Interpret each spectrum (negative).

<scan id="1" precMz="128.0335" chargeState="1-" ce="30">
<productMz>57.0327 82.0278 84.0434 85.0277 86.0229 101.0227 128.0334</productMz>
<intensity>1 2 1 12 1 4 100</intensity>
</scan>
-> Losses from the precursor: HCN to 101.0227, HNCO to 85.0277, CH2O2 to 82.0278. RT = 557 s

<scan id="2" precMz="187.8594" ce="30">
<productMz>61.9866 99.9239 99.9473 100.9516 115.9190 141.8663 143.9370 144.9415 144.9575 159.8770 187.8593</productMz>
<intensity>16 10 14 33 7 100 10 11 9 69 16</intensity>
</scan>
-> Likely inorganic or metal-containing ion. (p = 0.80) The spectrum may be mixed. RT = 559 s

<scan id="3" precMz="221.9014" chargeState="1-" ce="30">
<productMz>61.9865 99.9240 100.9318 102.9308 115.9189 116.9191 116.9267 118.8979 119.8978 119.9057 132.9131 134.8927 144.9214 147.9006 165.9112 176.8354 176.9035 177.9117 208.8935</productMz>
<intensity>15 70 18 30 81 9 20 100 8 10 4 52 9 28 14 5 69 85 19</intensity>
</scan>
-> Likely inorganic or metal-containing ion. (p = 0.80). RT = 559 s

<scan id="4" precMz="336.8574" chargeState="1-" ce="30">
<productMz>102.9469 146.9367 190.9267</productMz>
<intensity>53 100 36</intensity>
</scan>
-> Likely inorganic or metal-containing ion. (p = 0.80). RT = 559 s

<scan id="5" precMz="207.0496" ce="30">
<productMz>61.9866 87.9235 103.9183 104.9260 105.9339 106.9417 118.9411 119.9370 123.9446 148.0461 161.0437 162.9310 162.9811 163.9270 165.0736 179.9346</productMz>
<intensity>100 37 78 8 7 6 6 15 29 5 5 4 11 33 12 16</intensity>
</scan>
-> Likely inorganic or metal-containing ion. (p = 0.80). RT = 557 s

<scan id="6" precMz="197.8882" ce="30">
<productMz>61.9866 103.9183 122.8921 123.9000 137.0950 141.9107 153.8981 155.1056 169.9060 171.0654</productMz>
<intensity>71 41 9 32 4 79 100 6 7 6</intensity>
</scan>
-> Likely inorganic or metal-containing ion. (p = 0.80). RT = 559 s

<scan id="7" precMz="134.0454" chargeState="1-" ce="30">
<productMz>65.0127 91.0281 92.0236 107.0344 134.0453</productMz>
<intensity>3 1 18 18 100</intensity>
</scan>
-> Ion formula C4H8NO4-; adduct and structure open. May be an in-source fragment. RT = 557 s

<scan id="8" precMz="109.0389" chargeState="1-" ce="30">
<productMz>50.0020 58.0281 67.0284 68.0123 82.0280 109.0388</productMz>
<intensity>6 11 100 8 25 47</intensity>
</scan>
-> Losses from the precursor: HCN to 82.0280, C2H2O to 67.0284. RT = 558 s

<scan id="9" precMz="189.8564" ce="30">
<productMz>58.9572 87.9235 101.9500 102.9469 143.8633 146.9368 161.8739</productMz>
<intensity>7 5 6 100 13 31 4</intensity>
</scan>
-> Likely inorganic or metal-containing ion. (p = 0.80). RT = 559 s

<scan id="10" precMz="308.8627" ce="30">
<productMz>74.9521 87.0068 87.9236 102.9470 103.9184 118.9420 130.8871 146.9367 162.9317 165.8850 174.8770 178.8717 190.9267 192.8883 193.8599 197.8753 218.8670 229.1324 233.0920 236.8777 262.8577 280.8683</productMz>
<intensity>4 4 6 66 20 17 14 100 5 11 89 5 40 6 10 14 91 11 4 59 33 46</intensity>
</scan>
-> Likely inorganic or metal-containing ion. (p = 0.80) The spectrum may be mixed. RT = 557 s

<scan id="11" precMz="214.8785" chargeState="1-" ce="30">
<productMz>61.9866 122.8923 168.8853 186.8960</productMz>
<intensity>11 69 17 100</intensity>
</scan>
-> Likely inorganic or metal-containing ion. (p = 0.80). RT = 557 s

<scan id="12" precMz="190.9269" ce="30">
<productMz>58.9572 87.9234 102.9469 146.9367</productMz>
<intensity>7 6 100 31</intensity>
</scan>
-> Likely inorganic or metal-containing ion. (p = 0.80). RT = 558 s

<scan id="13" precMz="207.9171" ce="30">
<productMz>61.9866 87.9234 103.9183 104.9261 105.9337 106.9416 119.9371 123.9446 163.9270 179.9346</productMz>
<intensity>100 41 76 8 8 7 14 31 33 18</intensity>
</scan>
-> Likely inorganic or metal-containing ion. (p = 0.80) The spectrum may be mixed. RT = 558 s

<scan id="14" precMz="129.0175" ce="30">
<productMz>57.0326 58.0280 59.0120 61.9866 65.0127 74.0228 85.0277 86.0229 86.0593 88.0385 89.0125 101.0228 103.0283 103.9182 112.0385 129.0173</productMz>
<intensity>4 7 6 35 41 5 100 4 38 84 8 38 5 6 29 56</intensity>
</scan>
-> Losses from the precursor: CO to 101.0228, CO2 to 85.0277. The spectrum may be mixed. RT = 558 s

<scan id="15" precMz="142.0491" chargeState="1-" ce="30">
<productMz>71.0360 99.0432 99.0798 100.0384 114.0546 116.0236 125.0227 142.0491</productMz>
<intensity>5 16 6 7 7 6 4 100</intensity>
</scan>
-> Losses from the precursor: NH3 to 125.0227, CO to 114.0546, C2H2O to 100.0384, HNCO to 99.0432. RT = 559 s

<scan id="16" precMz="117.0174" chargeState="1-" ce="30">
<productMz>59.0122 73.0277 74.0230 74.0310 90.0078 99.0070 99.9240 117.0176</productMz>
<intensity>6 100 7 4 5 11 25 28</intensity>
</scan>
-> Likely inorganic or metal-containing ion. A better scan would help confirm this. (p = 0.78). RT = 557 s

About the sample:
Sample origin: Homo sapiens
Material: colorectal cancer cells
Genotype: SIRT3 knockdown (shSIRT3)
Method: negative mode, HSS T3 reversed phase
Strain: RKO
Treatment: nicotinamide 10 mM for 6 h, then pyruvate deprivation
Time: 72 h pyruvate deprivation
Data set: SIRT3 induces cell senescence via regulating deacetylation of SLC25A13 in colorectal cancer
